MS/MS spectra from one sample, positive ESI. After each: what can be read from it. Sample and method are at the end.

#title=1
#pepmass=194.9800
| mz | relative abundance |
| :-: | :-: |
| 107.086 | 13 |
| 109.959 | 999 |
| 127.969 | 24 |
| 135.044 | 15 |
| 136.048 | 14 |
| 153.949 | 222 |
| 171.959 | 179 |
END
Reads as inorganic or metal-containing ion. (p = 0.80). Elutes at 34 s.

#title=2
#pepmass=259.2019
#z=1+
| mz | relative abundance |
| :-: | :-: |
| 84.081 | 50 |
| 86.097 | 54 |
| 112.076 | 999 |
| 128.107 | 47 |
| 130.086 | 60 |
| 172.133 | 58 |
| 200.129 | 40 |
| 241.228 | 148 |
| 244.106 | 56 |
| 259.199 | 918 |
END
Ranked ion formulas (unconfirmed): C13H27N2O3+, score 0.86. The first would be C13H26N2O3 as [M+H]+. Under C13H27N2O3+: fragment formulas: 172.133 C9H18NO2+, 130.086 C6H12NO2+, 128.107 C7H14NO+, 112.076 C6H10NO+, 86.097 C5H12N+, 84.081 C5H10N+. Elutes at 42 s.

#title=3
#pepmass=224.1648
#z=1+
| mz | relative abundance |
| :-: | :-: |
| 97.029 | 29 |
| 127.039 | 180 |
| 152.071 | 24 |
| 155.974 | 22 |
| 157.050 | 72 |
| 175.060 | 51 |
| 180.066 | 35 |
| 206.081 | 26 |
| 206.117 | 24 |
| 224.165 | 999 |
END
Best ion formula, uncertain: C13H22NO2+. A better scan would help confirm this. Elutes at 81 s.

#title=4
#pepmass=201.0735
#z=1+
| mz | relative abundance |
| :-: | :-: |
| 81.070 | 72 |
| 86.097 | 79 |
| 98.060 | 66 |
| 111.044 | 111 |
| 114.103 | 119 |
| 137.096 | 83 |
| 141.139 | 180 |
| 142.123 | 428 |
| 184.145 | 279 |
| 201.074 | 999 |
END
By mass alone: 98.060 C5H8NO+. Elutes at 100 s.

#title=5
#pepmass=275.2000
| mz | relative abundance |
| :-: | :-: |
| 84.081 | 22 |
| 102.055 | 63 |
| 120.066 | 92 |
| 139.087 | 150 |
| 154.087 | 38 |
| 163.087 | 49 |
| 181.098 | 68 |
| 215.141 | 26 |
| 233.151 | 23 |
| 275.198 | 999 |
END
By mass alone: 84.081 C5H10N+. Elutes at 103 s.

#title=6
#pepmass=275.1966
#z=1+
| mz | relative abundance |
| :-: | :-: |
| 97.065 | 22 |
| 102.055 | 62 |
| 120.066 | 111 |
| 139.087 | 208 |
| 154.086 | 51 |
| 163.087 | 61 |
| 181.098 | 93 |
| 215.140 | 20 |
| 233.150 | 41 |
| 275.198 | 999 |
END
Best ion formula, uncertain: C13H27N2O4+. This spectrum alone may not be enough to confirm it. (p = 0.59). Elutes at 110 s.
Peak formulas, by exact mass: 97.065 C6H9O+ loss of C7H18N2O3; 102.055 C4H8NO2+ loss of C9H19NO2; 120.066 C4H10NO3+ loss of C9H17NO; 139.087 C7H11N2O+ loss of C6H16O3; 215.140 C10H19N2O3+ loss of C3H8O; 233.150 C10H21N2O4+ loss of C3H6; 275.198 C13H27N2O4+ (precursor)

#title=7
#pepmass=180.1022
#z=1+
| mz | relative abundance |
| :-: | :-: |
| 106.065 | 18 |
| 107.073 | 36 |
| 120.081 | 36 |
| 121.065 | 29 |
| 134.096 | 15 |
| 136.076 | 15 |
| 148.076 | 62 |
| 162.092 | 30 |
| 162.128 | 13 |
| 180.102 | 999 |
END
C10H14NO2+; most likely C10H13NO2 as [M+H]+. No structure assigned. (p = 0.84). Elutes at 115 s.
Peak formulas, by exact mass: 106.065 C7H8N+ loss of C3H6O2; 107.073 C7H9N+•; 120.081 C8H10N+ loss of C2H4O2; 121.065 C8H9O+ loss of C2H5NO; 134.096 C9H12N+ loss of CH2O2; 136.076 C8H10NO+ loss of C2H4O; 148.076 C9H10NO+ loss of CH4O; 162.092 C10H12NO+ loss of H2O; 180.102 C10H14NO2+ (precursor)

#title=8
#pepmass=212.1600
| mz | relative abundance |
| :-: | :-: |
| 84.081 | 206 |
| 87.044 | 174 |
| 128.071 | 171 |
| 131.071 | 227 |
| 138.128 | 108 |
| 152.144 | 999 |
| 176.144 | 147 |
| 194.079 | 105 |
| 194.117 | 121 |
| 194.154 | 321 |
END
Unknown. Elutes at 157 s.

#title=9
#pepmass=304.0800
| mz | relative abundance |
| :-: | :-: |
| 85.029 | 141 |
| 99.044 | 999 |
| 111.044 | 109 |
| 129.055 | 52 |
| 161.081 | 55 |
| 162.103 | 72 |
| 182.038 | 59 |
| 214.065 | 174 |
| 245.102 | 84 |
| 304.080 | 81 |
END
By mass alone: 161.081 C7H13O4+, 129.055 C6H9O3+, 111.044 C6H7O2+, 99.044 C5H7O2+, 85.029 C4H5O2+. Elutes at 169 s.

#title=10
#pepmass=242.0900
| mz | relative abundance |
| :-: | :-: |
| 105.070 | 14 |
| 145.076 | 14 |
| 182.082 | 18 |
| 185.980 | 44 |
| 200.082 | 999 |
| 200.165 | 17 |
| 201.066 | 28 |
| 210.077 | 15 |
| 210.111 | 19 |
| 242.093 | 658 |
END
Ranked ion formulas (unconfirmed): C11H13N3NaO2+, score 0.09. Elutes at 190 s.

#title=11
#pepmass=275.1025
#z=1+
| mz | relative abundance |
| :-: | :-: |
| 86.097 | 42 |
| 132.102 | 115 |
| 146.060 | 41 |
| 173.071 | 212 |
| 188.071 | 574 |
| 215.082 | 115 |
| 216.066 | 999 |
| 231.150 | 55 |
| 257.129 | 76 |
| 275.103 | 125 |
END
Best ion formula, uncertain: C14H15N2O4+. A better scan would help confirm this. (p = 0.77). Elutes at 218 s.
Peak formulas, by exact mass: 146.060 C9H8NO+ loss of C5H7NO3; 173.071 C10H9N2O+ loss of C4H6O3; 188.071 C11H10NO2+ loss of C3H5NO2; 215.082 C12H11N2O2+ loss of C2H4O2; 216.066 C12H10NO3+ loss of C2H5NO; 275.103 C14H15N2O4+ (precursor)

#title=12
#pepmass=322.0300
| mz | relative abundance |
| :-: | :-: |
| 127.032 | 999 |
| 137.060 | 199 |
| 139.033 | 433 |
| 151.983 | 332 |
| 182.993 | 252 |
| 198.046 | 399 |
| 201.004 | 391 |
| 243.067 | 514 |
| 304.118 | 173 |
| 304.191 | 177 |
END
No annotation. Elutes at 234 s.

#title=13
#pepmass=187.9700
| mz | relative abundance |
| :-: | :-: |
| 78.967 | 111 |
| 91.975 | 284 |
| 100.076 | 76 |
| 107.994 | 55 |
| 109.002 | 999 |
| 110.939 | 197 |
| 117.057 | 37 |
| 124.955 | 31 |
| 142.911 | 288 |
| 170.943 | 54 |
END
Losses from the precursor: C2H7N to 142.911. Elutes at 236 s.

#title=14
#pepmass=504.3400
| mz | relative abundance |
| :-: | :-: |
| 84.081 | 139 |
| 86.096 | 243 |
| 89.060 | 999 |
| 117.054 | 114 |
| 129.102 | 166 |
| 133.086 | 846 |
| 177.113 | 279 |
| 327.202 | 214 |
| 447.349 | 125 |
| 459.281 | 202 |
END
Best ion formula, uncertain: C22H50NO11+. (p = 0.70). Elutes at 245 s.
Peak formulas, by exact mass: 89.060 C4H9O2+; 117.054 C5H9O3+; 133.086 C6H13O3+; 177.113 C8H17O4+; 327.202 C14H31O8+ loss of C8H19NO3; 459.281 C20H43O11+ loss of C2H7N

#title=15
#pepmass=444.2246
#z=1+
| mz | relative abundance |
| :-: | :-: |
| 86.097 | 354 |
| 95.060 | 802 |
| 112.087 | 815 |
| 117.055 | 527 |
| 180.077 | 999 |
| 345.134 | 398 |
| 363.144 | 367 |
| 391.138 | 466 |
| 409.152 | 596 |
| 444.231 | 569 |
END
Ranked ion formulas (unconfirmed): C22H30N5O5+, score 0.18. By mass alone: 117.055 C5H9O3+, 112.087 C5H10N3+, 95.060 C5H7N2+, 86.097 C5H12N+. Often a marker: 86.097 (leucine or isoleucine immonium); isomers are possible. Elutes at 272 s.

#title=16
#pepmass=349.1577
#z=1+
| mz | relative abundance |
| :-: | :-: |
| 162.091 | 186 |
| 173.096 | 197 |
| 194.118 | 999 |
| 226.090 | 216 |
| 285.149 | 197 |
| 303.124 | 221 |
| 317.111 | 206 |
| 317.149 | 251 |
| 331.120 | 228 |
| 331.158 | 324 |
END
No annotation. Elutes at 296 s.

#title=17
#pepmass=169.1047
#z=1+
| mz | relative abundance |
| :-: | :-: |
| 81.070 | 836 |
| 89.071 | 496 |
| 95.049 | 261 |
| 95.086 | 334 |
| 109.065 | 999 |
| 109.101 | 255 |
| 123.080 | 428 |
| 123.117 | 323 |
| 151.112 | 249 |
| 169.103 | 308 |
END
Ion formula C10H17S+; adduct and structure open. May be an in-source fragment. Elutes at 297 s.

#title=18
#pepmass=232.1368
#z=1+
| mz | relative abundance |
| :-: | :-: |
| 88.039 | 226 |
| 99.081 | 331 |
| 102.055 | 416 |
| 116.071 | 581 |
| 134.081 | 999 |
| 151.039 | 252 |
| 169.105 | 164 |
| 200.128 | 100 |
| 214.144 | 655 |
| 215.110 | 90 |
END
Ion formula C11H22NO2S+; adduct and structure open. A better scan would help confirm this. Much of the strong signal is not assigned to this ion. Elutes at 303 s.

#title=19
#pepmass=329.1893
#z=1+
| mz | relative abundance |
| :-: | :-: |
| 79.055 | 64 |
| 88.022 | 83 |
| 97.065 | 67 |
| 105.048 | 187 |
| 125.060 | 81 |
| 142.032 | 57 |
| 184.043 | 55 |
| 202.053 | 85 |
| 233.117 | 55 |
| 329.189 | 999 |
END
Ranked ion formulas (unconfirmed): C16H29N2O3S+, score 0.43. By mass alone: 125.060 C7H9O2+, 97.065 C6H9O+, 79.055 C6H7+. Elutes at 309 s.

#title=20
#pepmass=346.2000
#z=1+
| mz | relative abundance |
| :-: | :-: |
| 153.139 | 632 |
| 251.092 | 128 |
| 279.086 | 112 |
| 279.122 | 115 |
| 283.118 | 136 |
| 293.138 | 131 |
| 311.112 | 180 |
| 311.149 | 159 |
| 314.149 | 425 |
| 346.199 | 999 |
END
By mass alone: 153.139 C9H17N2+. Elutes at 313 s.

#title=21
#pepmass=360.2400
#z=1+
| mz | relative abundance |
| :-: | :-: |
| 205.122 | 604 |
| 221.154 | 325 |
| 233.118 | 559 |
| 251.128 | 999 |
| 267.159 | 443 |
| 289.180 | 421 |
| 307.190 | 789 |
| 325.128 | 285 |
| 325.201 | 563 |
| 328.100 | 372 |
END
C18H34NO6+; most likely C18H30O6 as [M+NH4]+. No structure assigned. Elutes at 326 s.

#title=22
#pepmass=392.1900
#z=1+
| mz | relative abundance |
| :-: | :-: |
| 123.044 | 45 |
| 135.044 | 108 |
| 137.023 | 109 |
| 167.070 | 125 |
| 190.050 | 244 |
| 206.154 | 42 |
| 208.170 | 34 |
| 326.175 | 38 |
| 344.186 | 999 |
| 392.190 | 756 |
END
Ranked ion formulas (unconfirmed): C21H30NO4S+, score 0.27. Losses from the precursor: CH4S to 344.186. By mass alone: 167.070 C9H11O3+. Elutes at 344 s.

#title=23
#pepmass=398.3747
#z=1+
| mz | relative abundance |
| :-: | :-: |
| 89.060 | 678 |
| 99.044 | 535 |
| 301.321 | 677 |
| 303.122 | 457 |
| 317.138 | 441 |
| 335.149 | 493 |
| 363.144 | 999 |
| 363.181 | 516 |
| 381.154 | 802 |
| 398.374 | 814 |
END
By mass alone: 99.044 C5H7O2+, 89.060 C4H9O2+. Often a marker: 89.060 (polyethylene glycol unit); isomers are possible. Elutes at 357 s.

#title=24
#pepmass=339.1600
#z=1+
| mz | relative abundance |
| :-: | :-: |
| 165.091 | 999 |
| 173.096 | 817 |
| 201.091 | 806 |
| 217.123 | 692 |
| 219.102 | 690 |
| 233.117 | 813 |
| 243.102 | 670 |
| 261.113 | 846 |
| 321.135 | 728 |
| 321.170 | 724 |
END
Best ion formula, uncertain: C21H23O4+. May be an in-source fragment. (p = 0.53). Elutes at 364 s.
Peak formulas, by exact mass: 165.091 C10H13O2+ loss of C11H10O2; 173.096 C12H13O+ loss of C9H10O3; 201.091 C13H13O2+ loss of C8H10O2; 217.123 C14H17O2+ loss of C7H6O2; 219.102 C13H15O3+ loss of C8H8O; 233.117 C14H17O3+ loss of C7H6O; 243.102 C15H15O3+ loss of C6H8O

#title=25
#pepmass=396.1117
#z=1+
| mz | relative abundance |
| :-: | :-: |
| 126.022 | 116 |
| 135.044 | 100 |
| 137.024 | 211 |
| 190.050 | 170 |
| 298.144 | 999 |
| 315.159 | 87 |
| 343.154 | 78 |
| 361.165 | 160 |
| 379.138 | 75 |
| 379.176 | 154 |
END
Ranked ion formulas (unconfirmed): C18H22NO7S+, score 0.40. Elutes at 368 s.

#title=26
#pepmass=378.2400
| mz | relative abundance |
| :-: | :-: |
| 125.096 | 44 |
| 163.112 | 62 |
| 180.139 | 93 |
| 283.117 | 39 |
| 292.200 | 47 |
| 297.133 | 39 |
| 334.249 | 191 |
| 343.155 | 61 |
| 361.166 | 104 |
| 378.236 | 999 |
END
Losses from the precursor: CO2 to 334.249. By mass alone: 163.112 C11H15O+, 125.096 C8H13O+. Elutes at 370 s.

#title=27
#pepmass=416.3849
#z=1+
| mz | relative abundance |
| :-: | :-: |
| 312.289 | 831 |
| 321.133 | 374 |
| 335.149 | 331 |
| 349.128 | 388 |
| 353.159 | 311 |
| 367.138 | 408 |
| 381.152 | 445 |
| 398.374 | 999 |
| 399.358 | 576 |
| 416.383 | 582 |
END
Best ion formula, uncertain: C23H50N3O3+. Much of the strong signal is not assigned to this ion. Elutes at 381 s.

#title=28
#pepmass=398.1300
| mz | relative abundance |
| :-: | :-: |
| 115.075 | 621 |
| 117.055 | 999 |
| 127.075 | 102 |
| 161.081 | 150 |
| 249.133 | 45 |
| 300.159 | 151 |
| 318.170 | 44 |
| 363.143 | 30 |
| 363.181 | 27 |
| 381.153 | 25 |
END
Ranked ion formulas (unconfirmed): C14H24NO12+, score 0.50; C15H28NO7S2+, score 0.15. By mass alone: 161.081 C7H13O4+, 127.075 C7H11O2+, 117.055 C5H9O3+, 115.075 C6H11O2+. Elutes at 384 s.

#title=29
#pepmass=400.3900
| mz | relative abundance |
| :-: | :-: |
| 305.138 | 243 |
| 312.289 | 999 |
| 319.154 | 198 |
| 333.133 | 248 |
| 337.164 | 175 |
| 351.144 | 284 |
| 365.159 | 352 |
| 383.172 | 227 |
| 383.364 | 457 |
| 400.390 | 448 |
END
C23H50N3O2+; most likely C23H49N3O2 as [M+H]+. No structure assigned. Much of the strong signal is not assigned to this ion. Elutes at 390 s.

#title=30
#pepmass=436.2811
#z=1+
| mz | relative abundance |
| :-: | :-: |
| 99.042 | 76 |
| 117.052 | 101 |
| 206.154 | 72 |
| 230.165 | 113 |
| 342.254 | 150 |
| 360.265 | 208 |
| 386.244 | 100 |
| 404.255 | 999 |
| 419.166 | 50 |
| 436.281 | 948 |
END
C23H38N3O5+; most likely C23H37N3O5 as [M+H]+. No structure assigned. (p = 0.76). Elutes at 396 s.
Peak formulas, by exact mass: 206.154 C13H20NO+; 230.165 C14H20N3+; 342.254 C21H32N3O+ loss of C2H6O4; 360.265 C21H34N3O2+ loss of C2H4O3; 386.244 C22H32N3O3+ loss of CH6O2; 404.255 C22H34N3O4+ loss of CH4O; 436.281 C23H38N3O5+ (precursor)

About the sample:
Source given for the study: environmental samples
MS platform: Q Exactive
Material: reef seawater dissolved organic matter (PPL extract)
Extract: solid-phase extraction (PPL)
Setting: coral reef, Moorea
Data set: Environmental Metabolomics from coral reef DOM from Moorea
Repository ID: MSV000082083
